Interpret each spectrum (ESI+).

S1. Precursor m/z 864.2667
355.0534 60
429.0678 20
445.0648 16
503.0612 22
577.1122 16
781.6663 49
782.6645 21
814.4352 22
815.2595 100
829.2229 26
Likely siloxane background ion. A better scan would help confirm this. (p = 0.93). RT 18.8 min.

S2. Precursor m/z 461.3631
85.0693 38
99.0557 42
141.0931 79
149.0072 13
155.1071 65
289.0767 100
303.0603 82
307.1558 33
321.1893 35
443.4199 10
Ion formula probably C29H49O4+. A better scan would help confirm this. Some main peaks are unassigned, so the spectrum may be mixed. RT 17.9 min.

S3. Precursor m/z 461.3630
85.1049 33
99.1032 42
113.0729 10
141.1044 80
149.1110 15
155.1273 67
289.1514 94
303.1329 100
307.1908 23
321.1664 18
Ion formula probably C29H49O4+. A better scan would help confirm this. Some main peaks are unassigned, so the spectrum may be mixed. RT 16.6 min.

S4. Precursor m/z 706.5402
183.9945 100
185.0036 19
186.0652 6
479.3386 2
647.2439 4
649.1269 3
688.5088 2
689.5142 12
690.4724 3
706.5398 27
Ion formula probably C38H77NO8P+. This ion alone may not settle the call. RT 18.2 min.

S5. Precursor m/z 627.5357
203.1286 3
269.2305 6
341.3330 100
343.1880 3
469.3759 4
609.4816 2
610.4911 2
Composition C41H71O4+; not identified further. A better scan would help confirm this. Some main peaks are unassigned, so the spectrum may be mixed. RT 17.0 min.

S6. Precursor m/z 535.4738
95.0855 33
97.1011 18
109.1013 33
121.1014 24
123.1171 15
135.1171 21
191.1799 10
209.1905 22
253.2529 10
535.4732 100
Ion formula probably C34H63O4+. RT 17.9 min.
Assigned peaks: 95.0855 C7H11+; 97.1011 C7H13+; 109.1013 C8H13+; 121.1014 C9H13+; 123.1171 C9H15+; 135.1171 C10H15+; 191.1799 C14H23+; 209.1905 C14H25O+; 253.2529 C17H33O+; 535.4732 precursor

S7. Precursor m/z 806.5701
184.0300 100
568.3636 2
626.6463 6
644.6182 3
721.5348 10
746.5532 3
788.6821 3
Ion formula probably C46H81NO8P+. A better scan would help confirm this. RT 18.0 min.

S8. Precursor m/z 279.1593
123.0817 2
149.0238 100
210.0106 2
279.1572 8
Tentatively Dibutyl phthalate, CCCCOC(=O)c1ccccc1C(=O)OCCCC or a related isomer (C16H22O4, [M+H]+). Likely class: Benzene and substituted derivatives. (p = 0.51). RT 17.3 min.
Structure candidates for C16H22O4 [M+H]+, most likely first: Dibutyl phthalate, CCCCOC(=O)c1ccccc1C(=O)OCCCC 51%; Diisobutyl phthalate, CC(C)COC(=O)c1ccccc1C(=O)OCC(C)C 7%; MEHP, CCCCC(CC)COC(=O)c1ccccc1C(=O)O 5%; something else 37%
Assigned peaks: 149.0238 C8H5O3+; 279.1572 precursor

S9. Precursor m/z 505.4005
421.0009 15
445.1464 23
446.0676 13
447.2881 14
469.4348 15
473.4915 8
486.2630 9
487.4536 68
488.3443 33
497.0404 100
Ion formula probably C30H53N2O4+. A better scan would help confirm this. Some main peaks are unassigned, so the spectrum may be mixed. RT 16.6 min.

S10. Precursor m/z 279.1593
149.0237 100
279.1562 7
C16H23O4+; most likely C16H22O4 as [M+H]+. No structure assigned. Likely class: Benzene and substituted derivatives. (p = 0.84). RT 18.2 min.
Structure candidates for C16H22O4 [M+H]+, most likely first: Dibutyl phthalate, CCCCOC(=O)c1ccccc1C(=O)OCCCC 30%; Octyl hydrogen phthalate, CCCCCCCCOC(=O)c1ccccc1C(=O)O 7%; Diisobutyl phthalate, CC(C)COC(=O)c1ccccc1C(=O)OCC(C)C 6%; something else 57%
Assigned peaks: 149.0237 C8H5O3+

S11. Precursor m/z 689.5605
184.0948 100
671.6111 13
Ion formula probably C38H78N2O6P+. A better scan would help confirm this. RT 17.0 min.

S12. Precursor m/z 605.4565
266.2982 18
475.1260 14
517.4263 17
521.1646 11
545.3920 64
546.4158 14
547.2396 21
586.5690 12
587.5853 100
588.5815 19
Ion formula probably C32H65N2O6S+. This ion alone may not settle the call. RT 16.8 min.

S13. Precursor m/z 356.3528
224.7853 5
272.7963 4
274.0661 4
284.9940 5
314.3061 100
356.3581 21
C22H46NO2+; most likely C22H45NO2 as [M+H]+. No structure assigned. Likely class: Carboxylic acids and derivatives. (p = 0.73). RT 16.8 min.
Assigned peaks: 314.3061 C19H40NO2+ loss of C3H6

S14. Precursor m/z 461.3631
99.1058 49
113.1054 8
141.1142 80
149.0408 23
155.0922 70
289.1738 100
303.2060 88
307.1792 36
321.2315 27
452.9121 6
Ion formula probably C29H49O4+. A better scan would help confirm this. Some main peaks are unassigned, so the spectrum may be mixed. RT 17.3 min.

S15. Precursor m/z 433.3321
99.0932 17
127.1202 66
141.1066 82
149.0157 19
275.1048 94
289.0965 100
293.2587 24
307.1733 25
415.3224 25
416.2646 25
Ion formula probably C27H45O4+. A better scan would help confirm this. Some main peaks are unassigned, so the spectrum may be mixed. RT 17.7 min.

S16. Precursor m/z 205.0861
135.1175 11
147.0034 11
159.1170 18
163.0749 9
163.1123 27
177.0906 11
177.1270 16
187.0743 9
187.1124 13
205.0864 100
Ion formula probably C12H13O3+. A better scan would help confirm this. RT 17.9 min.

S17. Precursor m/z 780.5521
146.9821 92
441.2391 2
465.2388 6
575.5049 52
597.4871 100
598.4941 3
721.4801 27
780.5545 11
C42H80NNaO8P+; most likely C42H80NO8P as [M+Na]+. No structure assigned. Likely class: Glycerophospholipids. (p = 0.83). RT 18.8 min.
Assigned peaks: 146.9821 C2H5NaO4P+; 465.2388 C23H39NaO6P+; 575.5049 C37H67O4+; 721.4801 C39H71NaO8P+ loss of C3H9N; 780.5545 precursor

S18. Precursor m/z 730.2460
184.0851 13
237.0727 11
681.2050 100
Ranked ion formulas (unconfirmed): C34H40N3O15+ (score 0.15, explains 89%). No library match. RT 18.6 min.

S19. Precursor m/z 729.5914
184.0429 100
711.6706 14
Ion formula probably C41H82N2O6P+. A better scan would help confirm this. RT 18.4 min.

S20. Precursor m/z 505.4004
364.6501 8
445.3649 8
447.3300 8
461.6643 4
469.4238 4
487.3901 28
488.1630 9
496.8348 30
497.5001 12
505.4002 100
Ion formula probably C30H53N2O4+. A better scan would help confirm this. RT 17.5 min.

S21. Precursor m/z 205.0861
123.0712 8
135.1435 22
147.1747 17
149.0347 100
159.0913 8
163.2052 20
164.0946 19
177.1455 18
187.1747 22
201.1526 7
Ion formula probably C12H13O3+. A better scan would help confirm this. Some main peaks are unassigned, so the spectrum may be mixed. RT 18.3 min.

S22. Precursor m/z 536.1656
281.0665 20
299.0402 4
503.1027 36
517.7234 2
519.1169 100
Likely siloxane background ion. A better scan would help confirm this. (p = 0.93). RT 18.6 min.

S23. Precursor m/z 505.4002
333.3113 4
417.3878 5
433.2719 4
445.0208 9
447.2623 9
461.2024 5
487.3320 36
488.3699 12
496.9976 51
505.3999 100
Ion formula probably C30H53N2O4+. A better scan would help confirm this. RT 18.8 min.

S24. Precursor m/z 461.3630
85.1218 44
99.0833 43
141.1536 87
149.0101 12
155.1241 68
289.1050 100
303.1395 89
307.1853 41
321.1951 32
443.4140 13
Composition C29H49O4+; not identified further. A better scan would help confirm this. Some main peaks are unassigned, so the spectrum may be mixed. RT 18.8 min.

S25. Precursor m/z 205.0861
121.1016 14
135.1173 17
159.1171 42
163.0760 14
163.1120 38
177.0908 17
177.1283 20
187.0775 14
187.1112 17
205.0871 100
Ion formula probably C12H13O3+. A better scan would help confirm this. RT 17.1 min.

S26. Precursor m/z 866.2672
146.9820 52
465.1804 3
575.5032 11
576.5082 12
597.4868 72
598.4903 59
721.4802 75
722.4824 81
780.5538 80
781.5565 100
Likely siloxane background ion. A better scan would help confirm this. (p = 0.93). RT 18.9 min.

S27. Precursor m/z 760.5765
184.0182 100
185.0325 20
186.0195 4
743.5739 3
Ion formula probably C42H81NO8P+. The selected precursor is its M+2 isotope peak. RT 19.0 min.

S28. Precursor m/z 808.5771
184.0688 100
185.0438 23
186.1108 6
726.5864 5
Ion formula probably C46H81NO8P+. The selected precursor is its M+2 isotope peak. RT 18.1 min.

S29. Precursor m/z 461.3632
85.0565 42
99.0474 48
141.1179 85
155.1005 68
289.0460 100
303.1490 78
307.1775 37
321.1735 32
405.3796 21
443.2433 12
Composition C29H49O4+; not identified further. A better scan would help confirm this. Some main peaks are unassigned, so the spectrum may be mixed. RT 18.3 min.

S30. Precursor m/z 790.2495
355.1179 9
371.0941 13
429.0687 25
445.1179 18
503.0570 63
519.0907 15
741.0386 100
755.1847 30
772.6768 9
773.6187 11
Likely siloxane background ion. A better scan would help confirm this. (p = 0.93). RT 17.1 min.

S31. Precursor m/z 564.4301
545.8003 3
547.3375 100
Composition C30H62NO6S+; not identified further. A better scan would help confirm this. Some main peaks are unassigned, so the spectrum may be mixed. RT 16.9 min.

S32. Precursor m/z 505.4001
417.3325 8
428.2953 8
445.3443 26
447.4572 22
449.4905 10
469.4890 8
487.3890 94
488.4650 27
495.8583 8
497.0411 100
Ion formula probably C30H53N2O4+. RT 18.2 min.

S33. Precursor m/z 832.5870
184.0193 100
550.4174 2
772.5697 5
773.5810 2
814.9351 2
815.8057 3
Ion formula probably C48H83NO8P+. A better scan would help confirm this. Some main peaks are unassigned, so the spectrum may be mixed. RT 18.3 min.

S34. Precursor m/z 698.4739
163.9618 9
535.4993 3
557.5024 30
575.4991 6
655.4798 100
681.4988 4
Composition C36H70NNaO8P+; not identified further. A better scan would help confirm this. Some main peaks are unassigned, so the spectrum may be mixed. RT 18.0 min.

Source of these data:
MS platform: LTQ Velos ETD
Preparation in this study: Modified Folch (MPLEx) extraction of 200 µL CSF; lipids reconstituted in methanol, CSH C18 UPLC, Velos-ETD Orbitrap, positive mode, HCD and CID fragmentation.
Method: lipidomics LC-MS/MS positive mode
Run type: pooled QC
Dataset: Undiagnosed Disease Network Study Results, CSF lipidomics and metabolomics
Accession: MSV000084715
